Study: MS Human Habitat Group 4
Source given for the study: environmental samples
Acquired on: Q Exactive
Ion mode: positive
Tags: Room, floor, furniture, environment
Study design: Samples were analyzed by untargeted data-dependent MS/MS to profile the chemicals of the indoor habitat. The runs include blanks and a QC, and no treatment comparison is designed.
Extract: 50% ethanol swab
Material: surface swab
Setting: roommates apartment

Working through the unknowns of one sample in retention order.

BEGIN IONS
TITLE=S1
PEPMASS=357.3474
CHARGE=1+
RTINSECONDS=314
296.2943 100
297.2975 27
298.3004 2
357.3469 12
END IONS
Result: Tentatively 3-(hexadecanoylamino)-N,N-dimethylpropan-1-amine oxide, CCCCCCCCCCCCCCCC(=O)NCCC[N+](C)(C)[O-] or a related isomer (C21H44N2O2, [M+H]+). Class: Fatty Acyls. Confidence 0.63.
Structure candidates for C21H44N2O2 [M+H]+, most likely first: 0.63 3-(hexadecanoylamino)-N,N-dimethylpropan-1-amine oxide, CCCCCCCCCCCCCCCC(=O)NCCC[N+](C)(C)[O-] | 0.37 something else
Fragment ions: 357.3469: precursor | 296.2943: C19H38NO+

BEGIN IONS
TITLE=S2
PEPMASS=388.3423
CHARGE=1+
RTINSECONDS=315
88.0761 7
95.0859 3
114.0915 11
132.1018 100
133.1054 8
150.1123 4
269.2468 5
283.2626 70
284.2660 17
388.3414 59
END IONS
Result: Likely 2-[bis(2-hydroxyethyl)amino]ethyl hexadecanoate, CCCCCCCCCCCCCCCC(=O)OCCN(CCO)CCO or a close isomer (C22H45NO4, [M+H]+). Class: Fatty Acyls. Confidence 0.71.
Structure candidates for C22H45NO4 [M+H]+, most likely first: 0.71 2-[bis(2-hydroxyethyl)amino]ethyl hexadecanoate, CCCCCCCCCCCCCCCC(=O)OCCN(CCO)CCO | 0.29 something else
Fragment ions: 388.3414: precursor | 283.2626: C18H35O2+ | 269.2468: C17H33O2+ | 132.1018: C6H14NO2+ | 114.0915: C6H12NO+ | 88.0761: C4H10NO+

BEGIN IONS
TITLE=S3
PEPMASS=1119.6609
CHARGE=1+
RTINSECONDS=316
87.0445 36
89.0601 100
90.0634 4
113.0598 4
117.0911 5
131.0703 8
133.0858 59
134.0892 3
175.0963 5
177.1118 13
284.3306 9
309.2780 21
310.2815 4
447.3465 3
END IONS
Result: Small ions: 133.0858 C6H13O3+, 131.0703 C6H11O3+, 89.0601 C4H9O2+, 87.0445 C4H7O2+. Often a marker: 133.0858 (polyethylene glycol unit), 89.0601 (polyethylene glycol unit); isomers are possible.

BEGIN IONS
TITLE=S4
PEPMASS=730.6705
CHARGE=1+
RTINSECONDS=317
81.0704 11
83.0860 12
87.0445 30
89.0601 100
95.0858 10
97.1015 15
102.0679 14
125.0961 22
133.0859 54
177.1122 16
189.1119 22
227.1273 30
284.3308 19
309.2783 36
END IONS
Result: Small ions: 133.0859 C6H13O3+, 125.0961 C8H13O+, 97.1015 C7H13+, 95.0858 C7H11+, 89.0601 C4H9O2+, 87.0445 C4H7O2+, 83.0860 C6H11+, 81.0704 C6H9+. Often a marker: 133.0859 (polyethylene glycol unit), 89.0601 (polyethylene glycol unit); isomers are possible.

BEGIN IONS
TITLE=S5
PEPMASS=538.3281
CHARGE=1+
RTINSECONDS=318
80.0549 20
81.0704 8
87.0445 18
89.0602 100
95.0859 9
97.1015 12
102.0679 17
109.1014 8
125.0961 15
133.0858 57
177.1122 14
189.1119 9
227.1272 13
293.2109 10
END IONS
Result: Tentative formulas, best first: C29H49NO6P+ 0.60. Top candidate: [M+H]+ of C29H48NO6P. Under C29H49NO6P+: fragment formulas: 293.2109 C18H29O3+, 125.0961 C8H13O+, 109.1014 C8H13+, 97.1015 C7H13+, 95.0859 C7H11+, 87.0445 C4H7O2+, 81.0704 C6H9+.

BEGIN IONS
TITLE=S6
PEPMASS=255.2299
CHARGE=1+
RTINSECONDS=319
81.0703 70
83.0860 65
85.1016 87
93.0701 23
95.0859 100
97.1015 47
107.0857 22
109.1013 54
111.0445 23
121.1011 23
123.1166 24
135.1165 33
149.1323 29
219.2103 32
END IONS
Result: Mass differences fit 2 H2O to 219.2103. Small ions: 123.1166 C9H15+.

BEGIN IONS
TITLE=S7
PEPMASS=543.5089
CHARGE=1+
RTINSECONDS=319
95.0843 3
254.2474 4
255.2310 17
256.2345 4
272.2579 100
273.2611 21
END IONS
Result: Best ion formula, uncertain: C32H67N2O4+. Confidence 0.62.
Fragment ions: 272.2579: C16H34NO2+ | 255.2310: C16H31O2+ | 254.2474: C16H32NO+

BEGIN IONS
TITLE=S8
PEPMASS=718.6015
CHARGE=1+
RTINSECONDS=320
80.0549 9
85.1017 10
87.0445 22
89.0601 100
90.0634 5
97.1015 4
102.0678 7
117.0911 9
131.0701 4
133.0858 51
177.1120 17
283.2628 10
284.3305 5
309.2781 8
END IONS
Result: Small ions: 133.0858 C6H13O3+, 117.0911 C6H13O2+, 89.0601 C4H9O2+, 87.0445 C4H7O2+, 85.1017 C6H13+. Often a marker: 133.0858 (polyethylene glycol unit), 89.0601 (polyethylene glycol unit); isomers are possible.

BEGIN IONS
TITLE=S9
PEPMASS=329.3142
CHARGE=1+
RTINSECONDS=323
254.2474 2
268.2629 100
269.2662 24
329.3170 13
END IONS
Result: Tentatively N,N-dimethyl-3-(tetradecanoylamino)propan-1-amine oxide, CCCCCCCCCCCCCC(=O)NCCC[N+](C)(C)[O-] or a related isomer (C19H40N2O2, [M+H]+). Class: Fatty Acyls. Confidence 0.62.
Structure candidates for C19H40N2O2 [M+H]+, most likely first: 0.62 N,N-dimethyl-3-(tetradecanoylamino)propan-1-amine oxide, CCCCCCCCCCCCCC(=O)NCCC[N+](C)(C)[O-] | 0.38 something else
Fragment ions: 329.3170: precursor | 268.2629: C17H34NO+

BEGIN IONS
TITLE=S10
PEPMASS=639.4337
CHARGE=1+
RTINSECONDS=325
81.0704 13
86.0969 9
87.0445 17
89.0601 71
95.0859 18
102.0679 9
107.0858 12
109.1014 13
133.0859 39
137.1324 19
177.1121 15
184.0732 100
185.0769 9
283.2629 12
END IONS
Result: Small ions: 137.1324 C10H17+, 133.0859 C6H13O3+, 109.1014 C8H13+, 107.0858 C8H11+, 95.0859 C7H11+, 89.0601 C4H9O2+, 87.0445 C4H7O2+, 86.0969 C5H12N+, 81.0704 C6H9+. Often a marker: 133.0859 (polyethylene glycol unit), 89.0601 (polyethylene glycol unit); isomers are possible. Tentative formulas, best first: C31H64N2O9P+ 0.14.

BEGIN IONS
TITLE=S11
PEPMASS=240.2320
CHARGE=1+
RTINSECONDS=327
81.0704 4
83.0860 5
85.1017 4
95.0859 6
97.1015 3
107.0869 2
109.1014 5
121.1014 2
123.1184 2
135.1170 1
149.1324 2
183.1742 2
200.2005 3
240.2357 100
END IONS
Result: Tentative formulas, best first: C15H30NO+ 0.88. Under C15H30NO+: assigned ions: 200.2005 C12H26NO+, 183.1742 C12H23O+, 121.1014 C9H13+, 109.1014 C8H13+, 97.1015 C7H13+, 95.0859 C7H11+, 85.1017 C6H13+, 83.0860 C6H11+, 81.0704 C6H9+.

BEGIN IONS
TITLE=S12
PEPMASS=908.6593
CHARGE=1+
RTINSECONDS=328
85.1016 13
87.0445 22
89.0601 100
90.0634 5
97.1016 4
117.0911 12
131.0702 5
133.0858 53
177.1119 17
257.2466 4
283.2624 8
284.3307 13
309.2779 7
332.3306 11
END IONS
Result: Small ions: 133.0858 C6H13O3+, 117.0911 C6H13O2+, 89.0601 C4H9O2+, 87.0445 C4H7O2+, 85.1016 C6H13+. Often a marker: 133.0858 (polyethylene glycol unit), 89.0601 (polyethylene glycol unit); isomers are possible.

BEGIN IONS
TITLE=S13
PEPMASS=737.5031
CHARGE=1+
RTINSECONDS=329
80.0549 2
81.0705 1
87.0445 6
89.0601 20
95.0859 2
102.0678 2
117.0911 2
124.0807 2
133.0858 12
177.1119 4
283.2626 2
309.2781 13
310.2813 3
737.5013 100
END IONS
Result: Ion C36H74NaO13+, likely [M+Na]+ of C36H74O13; structure open. Class: Organooxygen compounds. This ion alone may not settle the call. Confidence 0.73.
Fragment ions: 737.5013: precursor | 309.2781: C20H37O2+ | 283.2626: C18H35O2+ | 177.1119: C8H17O4+ | 133.0858: C6H13O3+ | 117.0911: C6H13O2+ | 95.0859: C7H11+ | 89.0601: C4H9O2+ | 87.0445: C4H7O2+ | 81.0705: C6H9+

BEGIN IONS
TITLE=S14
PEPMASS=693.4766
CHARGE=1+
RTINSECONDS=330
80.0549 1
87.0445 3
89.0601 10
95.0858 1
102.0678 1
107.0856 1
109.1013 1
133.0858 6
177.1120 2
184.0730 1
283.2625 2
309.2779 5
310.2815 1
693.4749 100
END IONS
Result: Best ion formula, uncertain: C34H70NaO12+. This ion alone may not settle the call. Confidence 0.65.
Fragment ions: 693.4749: precursor | 309.2779: C20H37O2+ | 283.2625: C18H35O2+ | 184.0730: C9H12O4+• | 177.1120: C8H17O4+ | 133.0858: C6H13O3+ | 109.1013: C8H13+ | 107.0856: C8H11+ | 95.0858: C7H11+ | 89.0601: C4H9O2+ | 87.0445: C4H7O2+

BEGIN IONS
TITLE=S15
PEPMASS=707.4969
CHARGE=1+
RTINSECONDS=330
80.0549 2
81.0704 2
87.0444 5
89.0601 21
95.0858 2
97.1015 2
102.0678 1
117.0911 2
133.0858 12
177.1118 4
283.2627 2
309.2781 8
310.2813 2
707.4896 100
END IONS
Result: Small ions: 133.0858 C6H13O3+, 117.0911 C6H13O2+, 97.1015 C7H13+, 95.0858 C7H11+, 89.0601 C4H9O2+, 87.0444 C4H7O2+, 81.0704 C6H9+. Often a marker: 133.0858 (polyethylene glycol unit), 89.0601 (polyethylene glycol unit); isomers are possible. Tentative formulas, best first: C36H72N2O9P+ 0.19.

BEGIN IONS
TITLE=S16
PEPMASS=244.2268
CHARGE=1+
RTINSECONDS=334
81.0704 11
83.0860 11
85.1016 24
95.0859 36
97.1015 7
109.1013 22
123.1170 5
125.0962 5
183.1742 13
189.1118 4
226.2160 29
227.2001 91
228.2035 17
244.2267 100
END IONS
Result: Tentatively N-(3-hydroxypropyl)undecanamide, CCCCCCCCCCC(=O)NCCCO or a related isomer (C14H29NO2, [M+H]+). Class: Organonitrogen compounds. Confidence 0.52.
Structure candidates for C14H29NO2 [M+H]+, most likely first: 0.30 N-lauroylethanolamine, CCCCCCCCCCCC(=O)NCCO | 0.11 N-(3-hydroxypropyl)undecanamide, CCCCCCCCCCC(=O)NCCCO | 0.05 2-aminoethyl dodecanoate, CCCCCCCCCCCC(=O)OCCN | 0.54 something else
Fragment ions: 244.2267: precursor | 227.2001: C14H27O2+ | 226.2160: C14H28NO+ | 183.1742: C12H23O+ | 125.0962: C8H13O+ | 123.1170: C9H15+ | 109.1013: C8H13+ | 97.1015: C7H13+ | 95.0859: C7H11+ | 85.1016: C6H13+ | 83.0860: C6H11+ | 81.0704: C6H9+

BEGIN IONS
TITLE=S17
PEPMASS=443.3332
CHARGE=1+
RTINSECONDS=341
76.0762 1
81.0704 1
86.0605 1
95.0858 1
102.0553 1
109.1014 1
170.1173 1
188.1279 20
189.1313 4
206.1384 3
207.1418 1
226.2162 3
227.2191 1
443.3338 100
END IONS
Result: Ion formula C23H48NaO6+; adduct and structure open. This ion alone may not settle the call.

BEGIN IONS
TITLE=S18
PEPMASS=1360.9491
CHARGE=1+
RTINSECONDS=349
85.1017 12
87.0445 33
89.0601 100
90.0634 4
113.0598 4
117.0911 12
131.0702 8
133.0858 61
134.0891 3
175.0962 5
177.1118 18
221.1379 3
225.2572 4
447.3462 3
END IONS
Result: Ion C66H138NO26+, likely [M+NH4]+ of C66H134O26; structure open. Confidence 0.73.
Structure candidates for C66H134O26 [M+NH4]+, most likely first: 0.48 CCCCCCCCCCCCCCCCOCCOCCOCCOCCOCCOCCOCCOCCOCCOCCOCCOCCOCCOCCOCCOCCOCCOCCOCCOCCOCCOCCOCCOCCOCCO | 0.52 something else
Fragment ions: 177.1118: C8H17O4+ | 175.0962: C8H15O4+ | 133.0858: C6H13O3+ | 131.0702: C6H11O3+ | 117.0911: C6H13O2+ | 89.0601: C4H9O2+ | 87.0445: C4H7O2+ | 85.1017: C6H13+

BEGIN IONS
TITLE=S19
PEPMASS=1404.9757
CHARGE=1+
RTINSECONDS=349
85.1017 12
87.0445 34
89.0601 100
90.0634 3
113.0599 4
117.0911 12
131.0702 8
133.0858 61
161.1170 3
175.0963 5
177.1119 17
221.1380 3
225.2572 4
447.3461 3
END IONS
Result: Small ions: 133.0858 C6H13O3+, 131.0702 C6H11O3+, 117.0911 C6H13O2+, 89.0601 C4H9O2+, 87.0445 C4H7O2+, 85.1017 C6H13+. Often a marker: 133.0858 (polyethylene glycol unit), 89.0601 (polyethylene glycol unit); isomers are possible.

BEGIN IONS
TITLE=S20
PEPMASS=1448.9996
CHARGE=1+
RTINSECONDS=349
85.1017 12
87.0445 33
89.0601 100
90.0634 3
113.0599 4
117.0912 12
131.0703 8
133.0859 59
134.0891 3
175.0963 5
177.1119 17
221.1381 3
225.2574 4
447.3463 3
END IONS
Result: Small ions: 133.0859 C6H13O3+, 131.0703 C6H11O3+, 117.0912 C6H13O2+, 89.0601 C4H9O2+, 87.0445 C4H7O2+, 85.1017 C6H13+. Often a marker: 133.0859 (polyethylene glycol unit), 89.0601 (polyethylene glycol unit); isomers are possible.

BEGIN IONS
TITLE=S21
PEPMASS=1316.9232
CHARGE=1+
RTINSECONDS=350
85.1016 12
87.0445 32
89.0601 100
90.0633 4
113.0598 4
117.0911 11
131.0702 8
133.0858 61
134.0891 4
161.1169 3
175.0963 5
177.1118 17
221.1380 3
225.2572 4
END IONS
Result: Tentatively CCCCCCCCCCCCCCCCOCCOCCOCCOCCOCCOCCOCCOCCOCCOCCOCCOCCOCCOCCOCCOCCOCCOCCOCCOCCOCCOCCOCCOCCO or a related isomer (C64H130O25, [M+NH4]+). Confidence 0.53.
Structure candidates for C64H130O25 [M+NH4]+, most likely first: 0.53 CCCCCCCCCCCCCCCCOCCOCCOCCOCCOCCOCCOCCOCCOCCOCCOCCOCCOCCOCCOCCOCCOCCOCCOCCOCCOCCOCCOCCOCCO | 0.47 something else
Fragment ions: 225.2572: C16H33+ | 177.1118: C8H17O4+ | 175.0963: C8H15O4+ | 133.0858: C6H13O3+ | 131.0702: C6H11O3+ | 117.0911: C6H13O2+ | 89.0601: C4H9O2+ | 87.0445: C4H7O2+ | 85.1016: C6H13+

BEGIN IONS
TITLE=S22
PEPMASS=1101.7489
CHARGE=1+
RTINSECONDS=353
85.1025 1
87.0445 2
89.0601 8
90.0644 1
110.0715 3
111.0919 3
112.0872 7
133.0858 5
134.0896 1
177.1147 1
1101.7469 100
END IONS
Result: Best ion formula, uncertain: C54H110NaO20+. This ion alone may not settle the call.

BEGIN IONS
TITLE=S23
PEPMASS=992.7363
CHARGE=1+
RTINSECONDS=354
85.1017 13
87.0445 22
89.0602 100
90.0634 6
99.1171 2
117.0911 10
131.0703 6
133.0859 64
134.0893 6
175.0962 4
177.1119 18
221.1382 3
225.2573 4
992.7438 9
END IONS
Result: Small ions: 133.0859 C6H13O3+, 131.0703 C6H11O3+, 117.0911 C6H13O2+, 89.0602 C4H9O2+, 87.0445 C4H7O2+, 85.1017 C6H13+. Often a marker: 133.0859 (polyethylene glycol unit), 89.0602 (polyethylene glycol unit); isomers are possible.

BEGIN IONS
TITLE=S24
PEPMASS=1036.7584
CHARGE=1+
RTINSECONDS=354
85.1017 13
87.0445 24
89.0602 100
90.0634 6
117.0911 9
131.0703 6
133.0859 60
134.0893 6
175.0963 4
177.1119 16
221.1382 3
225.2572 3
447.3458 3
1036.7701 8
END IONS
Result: Small ions: 133.0859 C6H13O3+, 131.0703 C6H11O3+, 117.0911 C6H13O2+, 89.0602 C4H9O2+, 87.0445 C4H7O2+, 85.1017 C6H13+. Often a marker: 133.0859 (polyethylene glycol unit), 89.0602 (polyethylene glycol unit); isomers are possible.

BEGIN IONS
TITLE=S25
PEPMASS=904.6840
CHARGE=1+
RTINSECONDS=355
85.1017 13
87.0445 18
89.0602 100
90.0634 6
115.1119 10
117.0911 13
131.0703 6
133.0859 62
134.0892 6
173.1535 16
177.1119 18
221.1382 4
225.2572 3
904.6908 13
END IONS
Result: Small ions: 173.1535 C10H21O2+, 133.0859 C6H13O3+, 131.0703 C6H11O3+, 117.0911 C6H13O2+, 115.1119 C7H15O+, 89.0602 C4H9O2+, 87.0445 C4H7O2+, 85.1017 C6H13+. Often a marker: 133.0859 (polyethylene glycol unit), 89.0602 (polyethylene glycol unit); isomers are possible.

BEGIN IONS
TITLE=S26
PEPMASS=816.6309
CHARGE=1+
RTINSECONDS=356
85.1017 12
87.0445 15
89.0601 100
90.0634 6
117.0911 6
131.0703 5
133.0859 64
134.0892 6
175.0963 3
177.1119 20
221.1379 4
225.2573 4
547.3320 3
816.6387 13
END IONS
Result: Small ions: 133.0859 C6H13O3+, 117.0911 C6H13O2+, 89.0601 C4H9O2+, 87.0445 C4H7O2+, 85.1017 C6H13+. Often a marker: 133.0859 (polyethylene glycol unit), 89.0601 (polyethylene glycol unit); isomers are possible.

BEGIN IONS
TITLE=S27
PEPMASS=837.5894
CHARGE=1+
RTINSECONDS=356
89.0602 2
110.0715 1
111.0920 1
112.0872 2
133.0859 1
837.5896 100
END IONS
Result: Best ion formula, uncertain: C42H86NaO14+. This ion alone may not settle the call.

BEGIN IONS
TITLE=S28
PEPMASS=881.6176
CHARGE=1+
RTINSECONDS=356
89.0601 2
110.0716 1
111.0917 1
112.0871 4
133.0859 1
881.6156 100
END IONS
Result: Ion formula C44H90NaO15+; adduct and structure open. This ion alone may not settle the call.

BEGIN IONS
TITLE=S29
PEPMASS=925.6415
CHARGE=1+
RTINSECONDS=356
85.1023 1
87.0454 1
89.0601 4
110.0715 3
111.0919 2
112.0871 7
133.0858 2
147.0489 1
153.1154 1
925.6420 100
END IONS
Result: Ion formula C46H94NaO16+; adduct and structure open. This ion alone may not settle the call.
